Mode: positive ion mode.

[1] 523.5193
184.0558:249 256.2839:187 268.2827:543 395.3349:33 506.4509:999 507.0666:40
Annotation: Ion formula probably C33H67N2O2+. This scan alone may not settle the call. Much of the strong signal is not assigned to this ion. Observed at 1407 s.

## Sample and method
Sample origin: Homo sapiens
Instrument: LTQ Orbitrap Velos
Study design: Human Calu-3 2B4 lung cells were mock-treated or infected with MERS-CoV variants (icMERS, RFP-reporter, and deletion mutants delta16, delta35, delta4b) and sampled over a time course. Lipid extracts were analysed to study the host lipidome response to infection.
Material: Calu-3 2B4 cells
Method: lipidomics, positive mode
Time: 12 hours
Treatment: icMERS-CoV infection
Project: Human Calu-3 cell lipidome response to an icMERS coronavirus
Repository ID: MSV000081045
